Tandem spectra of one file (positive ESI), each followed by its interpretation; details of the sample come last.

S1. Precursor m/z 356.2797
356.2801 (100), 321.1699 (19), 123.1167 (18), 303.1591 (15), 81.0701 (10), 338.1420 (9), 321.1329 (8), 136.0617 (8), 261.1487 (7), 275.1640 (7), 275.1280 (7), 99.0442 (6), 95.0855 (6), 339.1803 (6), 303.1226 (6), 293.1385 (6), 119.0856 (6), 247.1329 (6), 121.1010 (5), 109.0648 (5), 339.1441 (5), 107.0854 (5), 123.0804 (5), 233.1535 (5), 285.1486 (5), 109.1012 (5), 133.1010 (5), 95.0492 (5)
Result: Best ion formula, uncertain: C20H38NO4+. The call may need more than this one scan. tR 6.5 min.

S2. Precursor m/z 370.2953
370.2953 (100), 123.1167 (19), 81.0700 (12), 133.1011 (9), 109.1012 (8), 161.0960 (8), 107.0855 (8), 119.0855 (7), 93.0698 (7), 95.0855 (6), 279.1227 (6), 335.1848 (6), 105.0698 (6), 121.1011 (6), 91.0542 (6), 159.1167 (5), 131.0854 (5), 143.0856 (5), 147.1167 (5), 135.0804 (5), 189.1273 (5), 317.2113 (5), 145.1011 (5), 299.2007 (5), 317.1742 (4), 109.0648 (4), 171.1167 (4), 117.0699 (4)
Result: Best ion formula, uncertain: C21H40NO4+. Confidence 0.87. tR 7.8 min.
Peak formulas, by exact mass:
  370.2953 precursor
  189.1273 C13H17O+
  171.1167 C13H15+
  161.0960 C11H13O+
  159.1167 C12H15+
  147.1167 C11H15+
  145.1011 C11H13+
  143.0856 C11H11+
  131.0854 C10H11+
  123.1167 C9H15+
  119.0855 C9H11+
  117.0699 C9H9+
  109.1012 C8H13+
  109.0648 C7H9O+
  107.0855 C8H11+
  105.0698 C8H9+
  95.0855 C7H11+
  93.0698 C7H9+
  91.0542 C7H7+
  81.0700 C6H9+

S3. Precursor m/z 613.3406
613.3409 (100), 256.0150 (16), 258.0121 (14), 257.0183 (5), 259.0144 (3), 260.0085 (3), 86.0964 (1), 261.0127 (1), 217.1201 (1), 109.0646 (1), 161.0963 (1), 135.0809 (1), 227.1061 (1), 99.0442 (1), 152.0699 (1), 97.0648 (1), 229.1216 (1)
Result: Best ion formula, uncertain: C26H54NaO14+. This ion alone may not settle the call. tR 4.6 min.

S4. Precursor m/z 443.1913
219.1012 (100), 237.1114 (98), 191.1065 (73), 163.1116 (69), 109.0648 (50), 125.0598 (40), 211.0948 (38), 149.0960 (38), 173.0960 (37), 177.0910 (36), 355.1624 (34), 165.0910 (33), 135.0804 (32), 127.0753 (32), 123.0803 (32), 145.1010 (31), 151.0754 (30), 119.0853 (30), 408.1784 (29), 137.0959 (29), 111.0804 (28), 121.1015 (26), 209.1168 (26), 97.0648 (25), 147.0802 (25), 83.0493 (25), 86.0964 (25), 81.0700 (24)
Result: Neutral losses: C12H20O10 to 119.0853. Low-mass fragments fit 165.0910 C10H13O2+, 163.1116 C11H15O+, 151.0754 C9H11O2+, 149.0960 C10H13O+, 145.1010 C11H13+, 137.0959 C9H13O+, 127.0753 C7H11O2+, 125.0598 C7H9O2+, 119.0853 C9H11+, 111.0804 C7H11O+, 109.0648 C7H9O+, 97.0648 C6H9O+, 86.0964 C5H12N+, 83.0493 C5H7O+, 81.0700 C6H9+. No confident formula. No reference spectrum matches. tR 5.4 min.

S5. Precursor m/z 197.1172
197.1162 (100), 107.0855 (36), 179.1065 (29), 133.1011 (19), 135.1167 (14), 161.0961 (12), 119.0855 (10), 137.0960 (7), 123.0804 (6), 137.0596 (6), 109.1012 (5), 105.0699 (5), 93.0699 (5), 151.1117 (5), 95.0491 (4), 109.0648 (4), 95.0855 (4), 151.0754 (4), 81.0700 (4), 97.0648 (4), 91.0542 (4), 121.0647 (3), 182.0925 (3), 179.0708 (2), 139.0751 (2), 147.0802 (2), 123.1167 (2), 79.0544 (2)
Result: [M+H]+ of C11H16O3; probably Loliolide, CC1(C)CC(O)CC2(C)OC(=O)C=C12 or a near isomer. Class: Benzofurans. Confidence 0.79. tR 4.7 min.
Peak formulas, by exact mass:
  197.1162 precursor
  179.1065 C11H15O2+
  161.0961 C11H13O+
  151.1117 C10H15O+
  151.0754 C9H11O2+
  147.0802 C10H11O+
  139.0751 C8H11O2+
  137.0960 C9H13O+
  137.0596 C8H9O2+
  135.1167 C10H15+
  123.1167 C9H15+
  121.0647 C8H9O+
  119.0855 C9H11+
  109.1012 C8H13+
  109.0648 C7H9O+
  107.0855 C8H11+
  105.0699 C8H9+
  97.0648 C6H9O+
  95.0855 C7H11+
  95.0491 C6H7O+
  93.0699 C7H9+
  91.0542 C7H7+
  81.0700 C6H9+
  79.0544 C6H7+
Structure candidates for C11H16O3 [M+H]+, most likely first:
  Loliolide, CC1(C)CC(O)CC2(C)OC(=O)C=C12: 41%
  something else: 59%

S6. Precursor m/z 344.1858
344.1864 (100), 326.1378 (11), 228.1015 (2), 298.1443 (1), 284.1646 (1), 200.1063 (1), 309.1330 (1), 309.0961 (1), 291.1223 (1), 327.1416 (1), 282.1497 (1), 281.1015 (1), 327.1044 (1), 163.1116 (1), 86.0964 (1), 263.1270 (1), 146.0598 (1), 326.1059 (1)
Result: Neutral losses: C2H6O to 298.1443. Low-mass fragments fit 163.1116 C11H15O+, 86.0964 C5H12N+. No confident formula. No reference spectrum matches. tR 3.7 min.

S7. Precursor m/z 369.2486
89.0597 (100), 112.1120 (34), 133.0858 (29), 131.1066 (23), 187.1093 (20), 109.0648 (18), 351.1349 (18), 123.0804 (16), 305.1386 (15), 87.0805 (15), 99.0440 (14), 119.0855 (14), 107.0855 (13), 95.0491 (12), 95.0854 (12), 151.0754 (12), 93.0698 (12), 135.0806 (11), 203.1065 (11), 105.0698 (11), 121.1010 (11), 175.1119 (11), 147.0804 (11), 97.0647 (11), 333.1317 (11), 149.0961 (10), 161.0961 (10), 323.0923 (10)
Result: The ion is C18H33N4O4+. This scan alone may not settle the call. Confidence 0.90. tR 5.4 min.
Peak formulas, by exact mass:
  175.1119 C12H15O+
  161.0961 C11H13O+
  151.0754 C9H11O2+
  149.0961 C10H13O+
  147.0804 C10H11O+
  131.1066 C7H15O2+
  119.0855 C9H11+
  112.1120 C7H14N+
  109.0648 C7H9O+
  107.0855 C8H11+
  105.0698 C8H9+
  99.0440 C5H7O2+
  97.0647 C6H9O+
  95.0854 C7H11+
  95.0491 C6H7O+
  93.0698 C7H9+
  87.0805 C5H11O+

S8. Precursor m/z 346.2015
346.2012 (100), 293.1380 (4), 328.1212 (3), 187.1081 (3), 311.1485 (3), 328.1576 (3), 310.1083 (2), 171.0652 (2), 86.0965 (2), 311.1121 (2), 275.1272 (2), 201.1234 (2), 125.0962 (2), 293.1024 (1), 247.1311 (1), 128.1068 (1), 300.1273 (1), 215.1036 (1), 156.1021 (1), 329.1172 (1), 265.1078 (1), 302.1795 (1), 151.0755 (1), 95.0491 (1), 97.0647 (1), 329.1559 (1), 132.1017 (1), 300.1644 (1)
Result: Best ion formula, uncertain: C20H28NO4+. This ion alone may not settle the call. tR 3.7 min.

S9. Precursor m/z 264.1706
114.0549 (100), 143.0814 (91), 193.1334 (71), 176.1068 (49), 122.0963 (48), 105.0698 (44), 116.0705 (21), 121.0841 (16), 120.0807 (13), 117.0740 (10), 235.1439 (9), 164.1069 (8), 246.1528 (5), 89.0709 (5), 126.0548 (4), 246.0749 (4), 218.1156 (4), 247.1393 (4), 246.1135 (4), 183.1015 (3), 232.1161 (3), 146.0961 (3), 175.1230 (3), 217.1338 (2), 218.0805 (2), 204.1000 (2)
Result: Low-mass fragments fit 164.1069 C10H14NO+, 143.0814 C6H11N2O2+, 122.0963 C8H12N+, 120.0807 C8H10N+, 116.0705 C5H10NO2+, 114.0549 C5H8NO2+, 105.0698 C8H9+, 89.0709 C3H9N2O+. Formula candidates: C14H22N3O2+ 0.48. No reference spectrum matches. tR 3.8 min.

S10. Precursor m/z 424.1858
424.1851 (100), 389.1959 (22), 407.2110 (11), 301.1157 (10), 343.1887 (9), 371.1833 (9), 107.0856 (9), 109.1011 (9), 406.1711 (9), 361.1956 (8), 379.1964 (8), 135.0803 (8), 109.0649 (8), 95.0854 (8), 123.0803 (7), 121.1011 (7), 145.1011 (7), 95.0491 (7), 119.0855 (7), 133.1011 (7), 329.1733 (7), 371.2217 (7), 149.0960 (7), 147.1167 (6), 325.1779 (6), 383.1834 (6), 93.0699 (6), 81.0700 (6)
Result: Low-mass fragments fit 149.0960 C10H13O+, 147.1167 C11H15+, 145.1011 C11H13+, 119.0855 C9H11+, 109.1011 C8H13+, 109.0649 C7H9O+, 107.0856 C8H11+, 95.0854 C7H11+, 95.0491 C6H7O+, 93.0699 C7H9+, 81.0700 C6H9+. No confident formula. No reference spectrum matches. tR 8.1 min.

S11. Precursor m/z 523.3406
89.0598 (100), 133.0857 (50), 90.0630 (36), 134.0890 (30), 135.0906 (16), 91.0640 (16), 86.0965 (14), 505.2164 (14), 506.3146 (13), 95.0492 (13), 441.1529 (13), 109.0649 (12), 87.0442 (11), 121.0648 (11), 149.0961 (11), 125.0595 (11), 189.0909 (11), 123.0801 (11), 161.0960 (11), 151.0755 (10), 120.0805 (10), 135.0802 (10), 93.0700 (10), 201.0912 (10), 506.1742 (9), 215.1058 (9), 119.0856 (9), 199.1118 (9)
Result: Neutral losses: NH3 to 506.3146. Low-mass fragments fit 151.0755 C9H11O2+, 149.0961 C10H13O+, 125.0595 C7H9O2+, 121.0648 C8H9O+, 120.0805 C8H10N+, 119.0856 C9H11+, 109.0649 C7H9O+, 95.0492 C6H7O+, 93.0700 C7H9+, 89.0598 C4H9O2+, 87.0442 C4H7O2+, 86.0965 C5H12N+. No confident formula. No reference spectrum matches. tR 4.3 min.

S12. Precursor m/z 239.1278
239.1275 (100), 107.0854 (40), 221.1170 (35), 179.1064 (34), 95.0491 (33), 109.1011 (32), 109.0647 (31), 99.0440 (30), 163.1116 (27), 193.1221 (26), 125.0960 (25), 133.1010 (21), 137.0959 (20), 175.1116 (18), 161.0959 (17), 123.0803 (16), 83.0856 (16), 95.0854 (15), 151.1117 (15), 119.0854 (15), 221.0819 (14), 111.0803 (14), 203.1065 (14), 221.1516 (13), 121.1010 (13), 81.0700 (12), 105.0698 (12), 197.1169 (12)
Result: The ion is C13H19O4+. This scan alone may not settle the call. Confidence 0.96. tR 6.1 min.
Peak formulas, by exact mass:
  239.1275 precursor
  221.1170 C13H17O3+
  203.1065 C13H15O2+
  197.1169 C11H17O3+
  193.1221 C12H17O2+
  179.1064 C11H15O2+
  175.1116 C12H15O+
  163.1116 C11H15O+
  161.0959 C11H13O+
  151.1117 C10H15O+
  137.0959 C9H13O+
  125.0960 C8H13O+
  119.0854 C9H11+
  111.0803 C7H11O+
  109.1011 C8H13+
  109.0647 C7H9O+
  107.0854 C8H11+
  105.0698 C8H9+
  99.0440 C5H7O2+
  95.0854 C7H11+
  95.0491 C6H7O+
  83.0856 C6H11+
  81.0700 C6H9+
Structure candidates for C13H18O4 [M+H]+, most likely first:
  CC12C=CC3(OO1)C(C)(C)CCC(=O)C3(C)O2: 13%
  something else: 87%

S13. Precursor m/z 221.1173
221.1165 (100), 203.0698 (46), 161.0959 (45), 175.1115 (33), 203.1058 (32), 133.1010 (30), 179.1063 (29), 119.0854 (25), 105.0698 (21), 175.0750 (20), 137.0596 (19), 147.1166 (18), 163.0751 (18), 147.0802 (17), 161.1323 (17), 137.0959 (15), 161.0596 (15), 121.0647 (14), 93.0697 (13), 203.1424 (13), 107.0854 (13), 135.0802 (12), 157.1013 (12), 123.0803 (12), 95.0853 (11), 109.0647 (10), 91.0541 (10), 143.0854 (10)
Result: The ion is C13H17O3+. Confidence 1.00. tR 6.2 min.
Peak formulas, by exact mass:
  221.1165 precursor
  203.1058 C13H15O2+
  179.1063 C11H15O2+
  175.1115 C12H15O+
  175.0750 C11H11O2+
  163.0751 C10H11O2+
  161.0959 C11H13O+
  161.0596 C10H9O2+
  157.1013 C12H13+
  147.1166 C11H15+
  147.0802 C10H11O+
  143.0854 C11H11+
  137.0959 C9H13O+
  137.0596 C8H9O2+
  121.0647 C8H9O+
  119.0854 C9H11+
  109.0647 C7H9O+
  107.0854 C8H11+
  105.0698 C8H9+
  95.0853 C7H11+
  93.0697 C7H9+
  91.0541 C7H7+

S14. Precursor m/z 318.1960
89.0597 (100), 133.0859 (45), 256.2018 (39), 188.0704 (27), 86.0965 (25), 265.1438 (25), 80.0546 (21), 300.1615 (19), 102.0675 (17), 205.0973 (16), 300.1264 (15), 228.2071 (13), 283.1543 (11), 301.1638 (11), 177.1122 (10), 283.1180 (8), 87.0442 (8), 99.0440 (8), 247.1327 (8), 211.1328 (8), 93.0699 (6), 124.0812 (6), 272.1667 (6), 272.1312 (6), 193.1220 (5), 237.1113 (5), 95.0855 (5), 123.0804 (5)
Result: Low-mass fragments fit 99.0440 C5H7O2+, 95.0855 C7H11+, 93.0699 C7H9+, 89.0597 C4H9O2+, 87.0442 C4H7O2+, 86.0965 C5H12N+. No confident formula. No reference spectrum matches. tR 4.7 min.

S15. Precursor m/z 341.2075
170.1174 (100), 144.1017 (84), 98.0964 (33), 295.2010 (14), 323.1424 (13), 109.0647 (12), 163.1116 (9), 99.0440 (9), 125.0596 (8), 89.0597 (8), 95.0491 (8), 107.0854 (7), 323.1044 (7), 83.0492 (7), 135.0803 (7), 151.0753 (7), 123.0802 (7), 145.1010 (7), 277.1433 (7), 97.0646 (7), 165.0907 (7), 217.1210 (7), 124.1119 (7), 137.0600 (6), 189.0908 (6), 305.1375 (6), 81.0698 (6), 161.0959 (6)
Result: [M+H]+ of C17H28N2O5; probably Perindoprilat, CCCC(NC(C)C(=O)N1C(C(=O)O)CC2CCCCC21)C(=O)O or a near isomer. Class: Carboxylic acids and derivatives. Confidence 0.89. tR 4.9 min.
Peak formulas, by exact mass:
  295.2010 C16H27N2O3+
  277.1433 C16H21O4+
  170.1174 C9H16NO2+
  165.0907 C10H13O2+
  163.1116 C11H15O+
  161.0959 C11H13O+
  151.0753 C9H11O2+
  145.1010 C11H13+
  144.1017 C7H14NO2+
  137.0600 C8H9O2+
  125.0596 C7H9O2+
  124.1119 C8H14N+
  109.0647 C7H9O+
  107.0854 C8H11+
  99.0440 C5H7O2+
  98.0964 C6H12N+
  97.0646 C6H9O+
  95.0491 C6H7O+
  83.0492 C5H7O+
  81.0698 C6H9+
Structure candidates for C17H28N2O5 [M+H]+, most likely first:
  Perindoprilat, CCCC(NC(C)C(=O)N1C(C(=O)O)CC2CCCCC21)C(=O)O: 89%
  something else: 11%

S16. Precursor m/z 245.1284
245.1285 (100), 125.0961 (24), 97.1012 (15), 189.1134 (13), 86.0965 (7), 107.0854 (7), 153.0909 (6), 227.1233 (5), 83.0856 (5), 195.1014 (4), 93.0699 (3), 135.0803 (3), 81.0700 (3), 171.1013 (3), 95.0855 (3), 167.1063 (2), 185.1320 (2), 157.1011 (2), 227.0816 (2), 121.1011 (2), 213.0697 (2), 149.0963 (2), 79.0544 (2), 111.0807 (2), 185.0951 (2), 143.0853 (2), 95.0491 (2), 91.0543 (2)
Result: Best ion formula, uncertain: C14H17N2O2+. Confidence 0.65. tR 5.0 min.
Peak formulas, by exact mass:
  245.1285 precursor
  185.0951 C13H13O+
  167.1063 C10H15O2+
  157.1011 C12H13+
  153.0909 C9H13O2+
  149.0963 C10H13O+
  143.0853 C11H11+
  125.0961 C8H13O+
  111.0807 C7H11O+
  107.0854 C8H11+
  97.1012 C7H13+
  95.0855 C7H11+
  95.0491 C6H7O+
  93.0699 C7H9+
  91.0543 C7H7+
  86.0965 C5H12N+
  83.0856 C6H11+
  81.0700 C6H9+
  79.0544 C6H7+

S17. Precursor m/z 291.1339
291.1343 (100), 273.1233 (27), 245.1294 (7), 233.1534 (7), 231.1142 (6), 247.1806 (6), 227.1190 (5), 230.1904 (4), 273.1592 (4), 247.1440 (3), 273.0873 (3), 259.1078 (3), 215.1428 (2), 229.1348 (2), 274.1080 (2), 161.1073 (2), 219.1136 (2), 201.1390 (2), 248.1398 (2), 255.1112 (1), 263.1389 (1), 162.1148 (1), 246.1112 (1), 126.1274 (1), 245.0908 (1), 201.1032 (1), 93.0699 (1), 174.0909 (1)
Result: The ion is C15H19N2O4+. tR 3.7 min.

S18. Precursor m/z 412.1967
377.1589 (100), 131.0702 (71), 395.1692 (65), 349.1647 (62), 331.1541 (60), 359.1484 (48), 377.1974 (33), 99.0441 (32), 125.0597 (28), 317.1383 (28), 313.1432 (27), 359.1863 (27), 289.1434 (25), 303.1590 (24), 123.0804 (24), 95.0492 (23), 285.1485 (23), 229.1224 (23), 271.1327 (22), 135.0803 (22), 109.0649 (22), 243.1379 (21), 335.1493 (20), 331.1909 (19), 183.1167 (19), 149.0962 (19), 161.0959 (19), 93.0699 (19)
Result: C20H30NO8+; most likely C20H26O8 as [M+NH4]+. No structure assigned. This scan alone may not settle the call. Confidence 0.92. tR 6.4 min.
Peak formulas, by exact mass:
  395.1692 C20H27O8+
  377.1589 C20H25O7+
  359.1484 C20H23O6+
  349.1647 C19H25O6+
  335.1493 C18H23O6+
  331.1541 C19H23O5+
  317.1383 C18H21O5+
  313.1432 C19H21O4+
  303.1590 C18H23O4+
  289.1434 C17H21O4+
  285.1485 C18H21O3+
  271.1327 C17H19O3+
  243.1379 C16H19O2+
  229.1224 C15H17O2+
  183.1167 C14H15+
  161.0959 C11H13O+
  149.0962 C10H13O+
  131.0702 C6H11O3+
  125.0597 C7H9O2+
  109.0649 C7H9O+
  99.0441 C5H7O2+
  95.0492 C6H7O+
  93.0699 C7H9+

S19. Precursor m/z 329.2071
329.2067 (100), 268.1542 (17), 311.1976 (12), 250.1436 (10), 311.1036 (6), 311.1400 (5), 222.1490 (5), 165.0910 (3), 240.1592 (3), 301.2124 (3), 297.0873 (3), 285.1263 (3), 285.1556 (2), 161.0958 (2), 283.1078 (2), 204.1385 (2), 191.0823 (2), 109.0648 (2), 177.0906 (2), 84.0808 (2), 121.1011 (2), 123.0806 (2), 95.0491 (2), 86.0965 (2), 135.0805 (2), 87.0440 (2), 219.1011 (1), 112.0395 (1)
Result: Best ion formula, uncertain: C16H29N2O5+. Confidence 0.63. tR 3.8 min.
Peak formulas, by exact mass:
  329.2067 precursor
  301.2124 C15H29N2O4+
  268.1542 C14H22NO4+
  250.1436 C14H20NO3+
  240.1592 C13H22NO3+
  222.1490 C13H20NO2+
  219.1011 C13H15O3+
  204.1385 C13H18NO+
  177.0906 C11H13O2+
  165.0910 C10H13O2+
  161.0958 C11H13O+
  112.0395 C5H6NO2+
  109.0648 C7H9O+
  95.0491 C6H7O+
  87.0440 C4H7O2+
  86.0965 C5H12N+
  84.0808 C5H10N+

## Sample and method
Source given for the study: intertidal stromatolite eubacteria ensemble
Mass spectrometer: Q Exactive
Sample metadata: site: S6; material: pool water (dissolved organic matter); method: C18 reverse phase, positive ESI, Q Exactive; setting: stromatolite barrage pool; extract: methanol (100%)
Study: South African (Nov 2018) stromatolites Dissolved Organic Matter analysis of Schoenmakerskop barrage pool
